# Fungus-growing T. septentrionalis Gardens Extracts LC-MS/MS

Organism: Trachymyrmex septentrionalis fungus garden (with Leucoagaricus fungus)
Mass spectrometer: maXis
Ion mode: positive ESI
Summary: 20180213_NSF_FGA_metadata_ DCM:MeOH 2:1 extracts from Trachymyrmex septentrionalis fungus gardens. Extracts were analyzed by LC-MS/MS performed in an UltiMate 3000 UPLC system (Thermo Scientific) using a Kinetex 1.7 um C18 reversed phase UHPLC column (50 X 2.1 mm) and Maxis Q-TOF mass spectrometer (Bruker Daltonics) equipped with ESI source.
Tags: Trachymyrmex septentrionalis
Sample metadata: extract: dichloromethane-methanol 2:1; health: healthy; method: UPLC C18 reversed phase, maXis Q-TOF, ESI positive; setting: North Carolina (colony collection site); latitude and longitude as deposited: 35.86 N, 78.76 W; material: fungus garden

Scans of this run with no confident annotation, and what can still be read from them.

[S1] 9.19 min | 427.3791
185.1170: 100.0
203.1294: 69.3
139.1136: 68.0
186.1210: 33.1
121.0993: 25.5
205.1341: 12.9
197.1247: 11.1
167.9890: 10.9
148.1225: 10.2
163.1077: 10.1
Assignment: Ion C26H51O4+, likely [M+H]+ of C26H50O4; structure open.

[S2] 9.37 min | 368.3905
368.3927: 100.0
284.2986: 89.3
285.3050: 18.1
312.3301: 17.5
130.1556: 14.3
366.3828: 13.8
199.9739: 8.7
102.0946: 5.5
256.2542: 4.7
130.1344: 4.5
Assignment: Mass differences fit C4H8 to 312.3301. Low-mass fragments fit 130.1344 C6H16N3+. No formula scored well. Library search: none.

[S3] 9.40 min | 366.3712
284.2944: 100.0 "C18H38NO+ (C6H10 lost)"
366.3702: 19.6 "C24H48NO+ (precursor)"
199.9698: 14.3
285.2991: 12.9
312.3341: 11.4
130.1619: 9.9
116.1151: 5.9
195.1650: 5.6
364.3710: 5.2
256.2558: 4.9
Assignment: [M+H]+ of C24H47NO; probably N-cyclohexyloctadecanamide, CCCCCCCCCCCCCCCCCC(=O)NC1CCCCC1 or a near isomer. This scan alone may not settle the call. Estimated probability 0.73.
Ranked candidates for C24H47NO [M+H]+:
- N-cyclohexyloctadecanamide, CCCCCCCCCCCCCCCCCC(=O)NC1CCCCC1: 0.73
- other: 0.27

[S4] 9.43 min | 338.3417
256.2635: 100.0 "C16H34NO+ (C6H10 lost)"
224.1325: 24.5
338.3444: 21.8 "C22H44NO+ (precursor)"
257.2686: 18.7
167.1494: 9.2
197.0889: 8.3
227.0942: 8.1
336.3260: 8.1
111.0890: 5.6
307.1333: 5.6
Assignment: Tentatively N-cyclohexylhexadecanamide, CCCCCCCCCCCCCCCC(=O)NC1CCCCC1 or a related isomer (C22H43NO, [M+H]+). This scan alone may not settle the call. Estimated probability 0.67.
Ranked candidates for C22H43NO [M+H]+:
- N-cyclohexylhexadecanamide, CCCCCCCCCCCCCCCC(=O)NC1CCCCC1: 0.67
- other: 0.33

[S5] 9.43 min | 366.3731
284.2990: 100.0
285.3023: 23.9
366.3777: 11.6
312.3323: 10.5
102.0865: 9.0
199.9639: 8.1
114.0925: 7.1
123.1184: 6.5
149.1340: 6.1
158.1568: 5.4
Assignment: Tentative composition C24H48NO+. Some main peaks are unassigned, so the spectrum may be mixed.

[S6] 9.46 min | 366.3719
284.2944: 100.0 "C18H38NO+ (C6H10 lost)"
285.2941: 10.8
102.0871: 7.6
165.9783: 7.5
130.1576: 7.1
199.9575: 6.5
186.1222: 6.1
254.1042: 5.9
186.1809: 5.5
204.0359: 4.3
Assignment: [M+H]+ of C24H47NO; probably N-cyclohexyloctadecanamide, CCCCCCCCCCCCCCCCCC(=O)NC1CCCCC1 or a near isomer. This scan alone may not settle the call. Estimated probability 0.73.
Ranked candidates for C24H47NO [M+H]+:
- N-cyclohexyloctadecanamide, CCCCCCCCCCCCCCCCCC(=O)NC1CCCCC1: 0.73
- other: 0.27

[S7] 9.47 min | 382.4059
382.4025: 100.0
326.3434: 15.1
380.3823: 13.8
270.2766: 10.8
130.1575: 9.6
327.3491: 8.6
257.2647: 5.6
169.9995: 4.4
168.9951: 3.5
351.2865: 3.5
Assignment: Ion formula C25H52NO+; adduct and structure open. This scan alone may not settle the call.

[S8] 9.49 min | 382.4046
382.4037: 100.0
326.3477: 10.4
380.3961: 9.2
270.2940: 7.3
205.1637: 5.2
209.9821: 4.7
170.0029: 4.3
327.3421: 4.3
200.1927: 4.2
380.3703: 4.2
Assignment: Ion formula C25H52NO+; adduct and structure open. This scan alone may not settle the call.

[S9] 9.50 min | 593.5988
310.3120: 100.0 "C20H40NO+"
311.3182: 27.6
327.3368: 19.1 "C20H43N2O+"
309.3297: 7.3
282.2944: 3.0
Assignment: Tentative composition C38H77N2O2+. This scan alone may not settle the call. Estimated probability 0.71.
Ranked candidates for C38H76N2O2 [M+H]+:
- CCCCCCCCCCCCCCCCCC(=O)NCCNC(=O)CCCCCCCCCCCCCCCCC: 0.24
- CC(C)CCCCCCCCCCCCCCC(=O)NCCNC(=O)CCCCCCCCCCCCCCC(C)C: 0.04
- other: 0.72

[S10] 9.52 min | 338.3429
256.2633: 100.0 "C16H34NO+ (C6H10 lost)"
257.2656: 23.7
336.2498: 10.8
167.9927: 9.0
129.0671: 8.1
110.0847: 7.9
135.1080: 6.8
224.1242: 6.7
255.2467: 6.3
219.2086: 6.2
Assignment: Ion C22H44NO+, likely [M+H]+ of C22H43NO; structure open. This scan alone may not settle the call. Estimated probability 0.87.
Ranked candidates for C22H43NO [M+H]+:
- N-cyclohexylhexadecanamide, CCCCCCCCCCCCCCCC(=O)NC1CCCCC1: 0.31
- other: 0.69

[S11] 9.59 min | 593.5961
310.3104: 100.0 "C20H40NO+"
311.3137: 24.6
327.3368: 19.7 "C20H43N2O+"
309.3213: 13.6
328.3380: 3.1
Assignment: Ion C38H77N2O2+, likely [M+H]+ of C38H76N2O2; structure open. This scan alone may not settle the call. Estimated probability 0.70.
Ranked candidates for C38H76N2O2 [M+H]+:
- CCCCCCCCCCCCCCCCCC(=O)NCCNC(=O)CCCCCCCCCCCCCCCCC: 0.24
- CC(C)CCCCCCCCCCCCCCC(=O)NCCNC(=O)CCCCCCCCCCCCCCC(C)C: 0.04
- other: 0.72

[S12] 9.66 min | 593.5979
310.3103: 100.0 "C20H40NO+"
327.3361: 16.5 "C20H43N2O+"
311.3125: 15.7
309.3288: 13.6 "C20H41N2+"
135.0848: 5.3
328.3426: 3.3
Assignment: [M+H]+ of C38H76N2O2; probably CCCCCCCCCCCCCCCCCC(=O)NCCNC(=O)CCCCCCCCCCCCCCCCC or a near isomer. Estimated probability 0.73.
Ranked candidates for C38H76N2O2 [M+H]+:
- CCCCCCCCCCCCCCCCCC(=O)NCCNC(=O)CCCCCCCCCCCCCCCCC: 0.73
- other: 0.27

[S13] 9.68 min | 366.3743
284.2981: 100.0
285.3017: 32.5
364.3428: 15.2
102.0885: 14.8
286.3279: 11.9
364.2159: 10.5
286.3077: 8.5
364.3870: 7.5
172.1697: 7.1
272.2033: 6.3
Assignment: Tentative composition C24H48NO+. Some main peaks are unassigned, so the spectrum may be mixed.

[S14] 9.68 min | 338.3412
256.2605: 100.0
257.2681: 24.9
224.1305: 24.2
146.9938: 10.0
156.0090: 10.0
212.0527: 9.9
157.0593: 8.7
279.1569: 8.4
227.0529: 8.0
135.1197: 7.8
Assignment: Ion formula C22H44NO+; adduct and structure open. This scan alone may not settle the call. Some main peaks are unassigned, so the spectrum may be mixed.

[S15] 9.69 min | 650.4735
509.4477: 100.0
510.4563: 29.8
254.2399: 12.4
511.4771: 9.9
453.2008: 9.8
211.1998: 9.4
197.1865: 9.0
351.3056: 8.8 "C26H39+"
95.0919: 7.1
239.2437: 6.7
Assignment: Tentative composition C34H69NO8P+. Class: Glycerophospholipids. Estimated probability 0.75.

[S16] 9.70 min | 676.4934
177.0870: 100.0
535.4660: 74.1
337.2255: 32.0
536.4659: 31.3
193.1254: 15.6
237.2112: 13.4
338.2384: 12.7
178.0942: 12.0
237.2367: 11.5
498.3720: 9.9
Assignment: Tentative composition C36H71NO8P+.

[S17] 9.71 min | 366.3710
284.2933: 100.0 "C18H38NO+ (C6H10 lost)"
285.3026: 20.0
366.3754: 17.0 "C24H48NO+ (precursor)"
107.0678: 7.6
165.9795: 6.7
201.2043: 6.5
214.2094: 6.5
199.9619: 6.4
127.1266: 6.3
284.2308: 5.9
Assignment: [M+H]+ of C24H47NO; probably N-cyclohexyloctadecanamide, CCCCCCCCCCCCCCCCCC(=O)NC1CCCCC1 or a near isomer. This scan alone may not settle the call. Estimated probability 0.73.
Ranked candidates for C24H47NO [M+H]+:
- N-cyclohexyloctadecanamide, CCCCCCCCCCCCCCCCCC(=O)NC1CCCCC1: 0.73
- other: 0.27

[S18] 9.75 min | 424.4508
256.2630: 100.0 "C16H34NO+ (C12H24 lost)"
257.2669: 38.7
422.3831: 11.9
217.1280: 6.7
272.2133: 5.8
116.1066: 5.5 "C6H14NO+"
202.1938: 5.0
169.0552: 5.0
214.2166: 4.9 "C13H28NO+"
270.2753: 3.7
Assignment: Ion C28H58NO+, likely [M+H]+ of C28H57NO; structure open. Estimated probability 0.86.
Ranked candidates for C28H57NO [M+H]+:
- N-dodecylhexadecanamide, CCCCCCCCCCCCCCCC(=O)NCCCCCCCCCCCC: 0.20
- other: 0.80

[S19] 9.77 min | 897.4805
563.2354: 100.0
619.2910: 92.0 "C36H43O9+"
564.2348: 58.3 "C32H36O9+•"
675.3487: 38.2 "C40H51O9+"
163.1148: 35.6
620.2938: 34.1
563.1819: 32.8
676.3533: 23.0
415.1725: 21.4
159.0812: 16.4 "C11H11O+"
Assignment: Tentative composition C53H69O12+. Estimated probability 0.57.
Ranked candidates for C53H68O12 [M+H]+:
- CC(C)(C)c1cc(CCC(=O)OCC(COC(=O)CCc2ccc(O)cc2)(COC(=O)CCc2ccc(O)cc2)COC(=O)CCc2cc(C(C)(C)C)c(O)c(C(C)(C)C)c2)ccc1O (in silico): 0.14
- other: 0.86

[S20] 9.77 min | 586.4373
474.3120: 100.0 "C28H45NO3P+ (C8H16 lost)"
418.2536: 49.1 "C24H37NO3P+ (C12H24 lost)"
475.3204: 34.9 "C28H46NO3P+•"
530.3755: 33.7 "C32H53NO3P+ (C4H8 lost)"
362.1950: 16.4
586.4344: 14.6 "C36H61NO3P+ (precursor)"
531.3862: 8.8
419.2631: 8.0
558.0169: 7.9
559.0356: 6.2
Assignment: Ion C36H61NO3P+, likely [M+H]+ of C36H60NO3P; structure open. Class: Benzene and substituted derivatives. Estimated probability 0.79.
Ranked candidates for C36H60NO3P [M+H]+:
- CCCCN(CCCC)P(=O)(Oc1ccc(C(C)(C)C)cc1C(C)(C)C)Oc1ccc(C(C)(C)C)cc1C(C)(C)C (in silico): 0.11
- CC(C)(C)c1cc(C(C)(C)C)c(OP(N)(=O)Oc2c(C(C)(C)C)cc(C(C)(C)C)cc2C(C)(C)C)c(C(C)(C)C)c1 (in silico): 0.03
- other: 0.86

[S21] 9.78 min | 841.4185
563.2248: 100.0 "C32H35O9+"
619.2902: 57.0 "C36H43O9+"
675.3500: 25.8
620.2863: 24.5 "C32H44O12+•"
107.0484: 22.2 "C7H7O+"
823.3887: 18.4
564.2170: 17.8
163.1135: 17.0
149.0548: 16.5
415.1792: 13.5 "C16H31O12+"
Assignment: Tentative composition C49H61O12+. This scan alone may not settle the call. Estimated probability 0.76.
Ranked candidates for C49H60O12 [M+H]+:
- CC(C)(C)c1cc(CCC(=O)OCC(COC(=O)CCc2ccc(O)cc2)(COC(=O)CCc2ccc(O)cc2)COC(=O)CCc2ccc(O)cc2)cc(C(C)(C)C)c1O: 0.14
- other: 0.86

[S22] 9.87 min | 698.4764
164.0075: 100.0 "C2H8NNaO4P+"
535.4598: 62.5
655.4198: 41.0
120.9678: 36.9 "C2H2O4P+"
558.4628: 28.2
536.4824: 24.9
557.4471: 22.7
603.5157: 20.6
569.4028: 18.3
357.7188: 17.4
Assignment: Probably PE 31:1, C36H70NO8P, as [M+Na]+. Another ion of the same compound would help confirm this. Estimated probability 0.71.

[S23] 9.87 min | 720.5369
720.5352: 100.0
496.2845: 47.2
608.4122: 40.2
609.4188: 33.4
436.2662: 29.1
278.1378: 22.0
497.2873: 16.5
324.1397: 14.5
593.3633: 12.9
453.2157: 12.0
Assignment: No formula scored well. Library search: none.

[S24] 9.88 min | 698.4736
557.4572: 100.0
164.0103: 87.2
535.4645: 73.1
536.4700: 49.4 "C33H62NO4+ (C3H8NaO4P lost)"
655.4330: 38.4 "C34H65NaO8P+ (C2H5N lost)"
558.4630: 29.7
599.5130: 24.0
603.5421: 20.9
657.4464: 19.4
172.1177: 18.3
Assignment: Tentatively the lipid PE 31:1 (C36H70NO8P, [M+Na]+). Estimated probability 0.57.

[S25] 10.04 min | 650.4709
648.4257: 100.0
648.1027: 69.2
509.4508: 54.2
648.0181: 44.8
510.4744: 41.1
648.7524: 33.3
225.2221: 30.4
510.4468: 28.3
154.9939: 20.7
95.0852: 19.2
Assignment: Mass differences fit C2H8NO4P to 509.4508. Low-mass fragments fit 95.0852 C7H11+. No formula scored well. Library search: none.

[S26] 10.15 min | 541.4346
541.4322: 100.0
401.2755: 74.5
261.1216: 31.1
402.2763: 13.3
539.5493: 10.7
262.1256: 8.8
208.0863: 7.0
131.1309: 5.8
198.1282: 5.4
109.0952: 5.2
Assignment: Tentative composition C30H63NaO4P+. Another ion of the same compound would help confirm this.

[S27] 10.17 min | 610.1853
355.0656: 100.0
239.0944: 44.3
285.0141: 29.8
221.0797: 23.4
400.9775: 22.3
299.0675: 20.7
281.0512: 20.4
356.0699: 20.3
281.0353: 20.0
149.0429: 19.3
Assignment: Reads as siloxane background ion. This scan alone may not settle the call. Estimated probability 0.93.

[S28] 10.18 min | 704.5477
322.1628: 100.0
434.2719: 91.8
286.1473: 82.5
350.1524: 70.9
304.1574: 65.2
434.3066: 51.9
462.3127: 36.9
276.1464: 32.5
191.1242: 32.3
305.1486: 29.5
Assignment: Tentative composition C42H74NO7+. This scan alone may not settle the call.

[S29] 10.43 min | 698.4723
164.0120: 100.0
535.4756: 89.8 "C34H63O4+ (C2H7NNaO4P lost)"
557.4402: 71.6
560.5155: 40.0
655.4556: 38.6
698.4771: 38.2 "C36H70NNaO8P+ (precursor)"
120.9676: 33.6 "C2H2O4P+"
536.4944: 26.8
558.4354: 24.4
139.1404: 21.4
Assignment: Tentatively the lipid PE 31:1 (C36H70NO8P, [M+Na]+). Estimated probability 0.57.

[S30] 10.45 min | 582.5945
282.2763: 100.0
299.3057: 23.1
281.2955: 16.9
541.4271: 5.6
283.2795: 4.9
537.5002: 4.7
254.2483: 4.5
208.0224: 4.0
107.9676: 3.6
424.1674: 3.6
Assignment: Tentative composition C36H76N3O2+. This scan alone may not settle the call. Some main peaks are unassigned, so the spectrum may be mixed.

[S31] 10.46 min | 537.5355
282.2805: 100.0 "C18H36NO+"
283.2822: 24.7
299.3058: 14.8 "C18H39N2O+"
281.2924: 12.1
300.3094: 3.8
Assignment: Tentatively N-[2-(hexadecanoylamino)ethyl]hexadecanamide, CCCCCCCCCCCCCCCC(=O)NCCNC(=O)CCCCCCCCCCCCCCC or a related isomer (C34H68N2O2, [M+H]+). Class: Fatty Acyls. Estimated probability 0.68.
Ranked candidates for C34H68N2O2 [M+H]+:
- N-[2-(hexadecanoylamino)ethyl]hexadecanamide, CCCCCCCCCCCCCCCC(=O)NCCNC(=O)CCCCCCCCCCCCCCC: 0.68
- other: 0.32

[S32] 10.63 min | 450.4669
368.3891: 100.0 "C24H50NO+ (C6H10 lost)"
369.3870: 49.0
370.3930: 21.9
294.1164: 13.6
404.3390: 8.8
157.9879: 8.7
214.2085: 8.1
447.2345: 8.0
401.0132: 7.4
369.4237: 6.7
Assignment: Tentative composition C30H60NO+. This scan alone may not settle the call. Estimated probability 0.68.

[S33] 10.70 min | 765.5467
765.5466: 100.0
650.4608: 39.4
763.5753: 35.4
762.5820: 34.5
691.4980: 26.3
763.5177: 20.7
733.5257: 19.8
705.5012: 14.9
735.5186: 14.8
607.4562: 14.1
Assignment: Mass differences fit CH4O to 733.5257. No formula scored well. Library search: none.

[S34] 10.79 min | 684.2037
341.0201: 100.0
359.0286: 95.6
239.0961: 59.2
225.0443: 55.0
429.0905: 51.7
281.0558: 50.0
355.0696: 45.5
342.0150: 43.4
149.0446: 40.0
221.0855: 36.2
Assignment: Reads as siloxane background ion. Estimated probability 0.95.
